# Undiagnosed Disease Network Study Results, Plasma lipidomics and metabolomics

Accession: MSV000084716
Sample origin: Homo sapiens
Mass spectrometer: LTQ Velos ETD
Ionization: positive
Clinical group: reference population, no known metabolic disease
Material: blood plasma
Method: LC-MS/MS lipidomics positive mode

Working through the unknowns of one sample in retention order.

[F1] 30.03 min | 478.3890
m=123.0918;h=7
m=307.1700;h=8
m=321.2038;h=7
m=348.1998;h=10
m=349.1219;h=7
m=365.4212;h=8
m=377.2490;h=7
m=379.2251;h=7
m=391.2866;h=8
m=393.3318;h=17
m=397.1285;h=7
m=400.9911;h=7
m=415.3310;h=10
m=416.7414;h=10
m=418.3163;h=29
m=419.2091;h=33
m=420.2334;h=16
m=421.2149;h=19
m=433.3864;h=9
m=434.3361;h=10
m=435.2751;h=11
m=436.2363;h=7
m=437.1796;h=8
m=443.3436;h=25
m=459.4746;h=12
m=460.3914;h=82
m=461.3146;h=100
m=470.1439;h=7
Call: Ion formula probably C29H52NO4+. A better scan would help confirm this.

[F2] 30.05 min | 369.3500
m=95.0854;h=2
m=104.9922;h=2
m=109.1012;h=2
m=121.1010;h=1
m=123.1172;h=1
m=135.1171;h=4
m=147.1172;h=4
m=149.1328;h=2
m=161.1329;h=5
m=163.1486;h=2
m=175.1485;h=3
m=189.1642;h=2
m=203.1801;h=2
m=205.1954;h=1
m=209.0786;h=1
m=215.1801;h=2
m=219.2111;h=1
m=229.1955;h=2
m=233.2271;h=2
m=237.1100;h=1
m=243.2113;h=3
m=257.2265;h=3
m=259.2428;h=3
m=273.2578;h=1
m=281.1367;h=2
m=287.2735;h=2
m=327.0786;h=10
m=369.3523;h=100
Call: Ion formula probably C27H45+. A better scan would help confirm this. (p = 0.88).
Fragment ions: 95.0854: C7H11+ | 109.1012: C8H13+ | 121.1010: C9H13+ | 123.1172: C9H15+ | 135.1171: C10H15+ | 147.1172: C11H15+ | 149.1328: C11H17+ | 161.1329: C12H17+ | 163.1486: C12H19+ | 175.1485: C13H19+ | 189.1642: C14H21+ | 203.1801: C15H23+ | 205.1954: C15H25+ | 215.1801: C16H23+ | 219.2111: C16H27+ | 229.1955: C17H25+ | 233.2271: C17H29+ | 243.2113: C18H27+ | 257.2265: C19H29+ | 259.2428: C19H31+ | 273.2578: C20H33+ | 287.2735: C21H35+ | 369.3523: C27H45+ (precursor)
Chance of each structure: Cholesterol, CC(C)CCCC(C)C1CCC2C3CC=C4CC(O)CCC4(C)C3CCC12C as [M+H-H2O]+: 0.30 | 5-beta-cholestan-3-beta,6-beta-diol, CC(C)CCCC(C)C1CCC2C3CC(O)C4CC(O)CCC4(C)C3CCC12C as [M+H-2H2O]+: 0.07 | CC(C)CCCC(C)C1CCC2C3CCC4CC(O)CC(O)C4(C)C3CCC12C as [M+H-2H2O]+: 0.03 | 5beta-cholestane-3alpha,7alpha-diol, CC(C)CCCC(C)C1CCC2C3C(O)CC4CC(O)CCC4(C)C3CCC12C as [M+H-2H2O]+: 0.03 | other: 0.57

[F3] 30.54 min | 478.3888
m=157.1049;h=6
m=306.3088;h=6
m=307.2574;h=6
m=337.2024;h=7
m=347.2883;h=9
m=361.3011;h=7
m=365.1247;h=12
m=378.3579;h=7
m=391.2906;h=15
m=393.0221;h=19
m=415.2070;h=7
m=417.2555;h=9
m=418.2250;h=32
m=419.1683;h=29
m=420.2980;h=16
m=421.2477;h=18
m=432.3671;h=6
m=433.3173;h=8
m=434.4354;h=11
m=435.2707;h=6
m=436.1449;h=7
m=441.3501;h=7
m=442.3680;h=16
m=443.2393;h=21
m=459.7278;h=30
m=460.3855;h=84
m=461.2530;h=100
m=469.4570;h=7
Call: Ion formula probably C29H52NO4+.

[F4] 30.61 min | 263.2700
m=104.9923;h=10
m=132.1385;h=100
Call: Ion formula probably C14H35N2O2+. (p = 0.74).
Fragment ions: 132.1385: C7H18NO+

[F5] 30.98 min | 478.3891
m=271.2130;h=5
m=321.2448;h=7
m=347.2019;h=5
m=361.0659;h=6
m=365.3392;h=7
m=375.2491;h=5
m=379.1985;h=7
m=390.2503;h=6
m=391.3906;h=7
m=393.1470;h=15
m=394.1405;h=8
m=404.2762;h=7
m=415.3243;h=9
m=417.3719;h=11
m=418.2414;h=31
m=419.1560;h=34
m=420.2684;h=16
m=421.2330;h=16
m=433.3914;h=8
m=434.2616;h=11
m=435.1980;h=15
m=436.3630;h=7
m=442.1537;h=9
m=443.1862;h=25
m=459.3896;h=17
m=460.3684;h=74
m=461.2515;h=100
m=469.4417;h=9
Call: Ion formula probably C29H52NO4+. A better scan would help confirm this.

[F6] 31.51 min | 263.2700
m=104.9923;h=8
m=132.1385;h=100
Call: Ion formula probably C14H35N2O2+. (p = 0.74).
Fragment ions: 132.1385: C7H18NO+

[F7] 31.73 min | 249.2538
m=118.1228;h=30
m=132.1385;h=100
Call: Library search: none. No formula scored well. Fragments with one fitting formula: 132.1385 C7H18NO+, 118.1228 C6H16NO+.

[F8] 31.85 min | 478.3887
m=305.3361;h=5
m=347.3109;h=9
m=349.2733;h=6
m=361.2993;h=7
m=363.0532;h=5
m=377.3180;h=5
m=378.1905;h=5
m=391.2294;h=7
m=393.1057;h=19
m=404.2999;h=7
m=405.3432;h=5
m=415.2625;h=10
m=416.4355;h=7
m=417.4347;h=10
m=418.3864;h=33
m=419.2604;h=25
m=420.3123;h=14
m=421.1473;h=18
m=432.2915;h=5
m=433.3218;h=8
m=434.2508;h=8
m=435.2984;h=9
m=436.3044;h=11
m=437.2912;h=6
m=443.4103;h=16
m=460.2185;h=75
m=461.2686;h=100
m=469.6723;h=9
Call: Ion formula probably C29H52NO4+. A better scan would help confirm this.

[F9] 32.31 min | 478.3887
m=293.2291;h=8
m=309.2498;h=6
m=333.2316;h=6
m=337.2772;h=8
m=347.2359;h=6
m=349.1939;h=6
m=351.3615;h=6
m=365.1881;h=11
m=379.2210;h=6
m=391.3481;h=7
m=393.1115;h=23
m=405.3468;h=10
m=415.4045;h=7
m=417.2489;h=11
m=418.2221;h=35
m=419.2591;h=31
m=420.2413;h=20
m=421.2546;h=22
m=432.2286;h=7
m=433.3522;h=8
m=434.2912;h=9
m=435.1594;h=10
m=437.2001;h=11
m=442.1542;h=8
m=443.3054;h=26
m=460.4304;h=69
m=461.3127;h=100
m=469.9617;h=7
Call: Ion formula probably C29H52NO4+. A better scan would help confirm this.

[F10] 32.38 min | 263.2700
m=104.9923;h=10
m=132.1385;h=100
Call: Ion formula probably C14H35N2O2+. (p = 0.74).
Fragment ions: 132.1385: C7H18NO+

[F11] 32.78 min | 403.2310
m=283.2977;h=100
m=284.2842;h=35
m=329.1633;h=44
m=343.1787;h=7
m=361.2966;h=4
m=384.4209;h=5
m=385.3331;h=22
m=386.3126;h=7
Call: Ion formula probably C20H35O8+. A better scan would help confirm this.

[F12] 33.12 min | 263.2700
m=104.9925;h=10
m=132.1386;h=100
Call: Ion formula probably C14H35N2O2+. (p = 0.74).
Fragment ions: 132.1386: C7H18NO+

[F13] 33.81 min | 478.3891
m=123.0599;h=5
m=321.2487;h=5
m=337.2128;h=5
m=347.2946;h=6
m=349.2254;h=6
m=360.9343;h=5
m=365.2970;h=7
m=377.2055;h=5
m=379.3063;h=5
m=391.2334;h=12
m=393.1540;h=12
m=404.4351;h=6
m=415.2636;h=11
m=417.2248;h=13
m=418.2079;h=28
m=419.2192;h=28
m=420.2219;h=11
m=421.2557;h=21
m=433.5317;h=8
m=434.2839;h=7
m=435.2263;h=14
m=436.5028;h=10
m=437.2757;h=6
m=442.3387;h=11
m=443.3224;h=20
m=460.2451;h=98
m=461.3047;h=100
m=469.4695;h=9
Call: Ion formula probably C29H52NO4+. A better scan would help confirm this.

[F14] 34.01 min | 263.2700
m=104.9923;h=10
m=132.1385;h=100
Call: Ion formula probably C14H35N2O2+. (p = 0.74).
Fragment ions: 132.1385: C7H18NO+
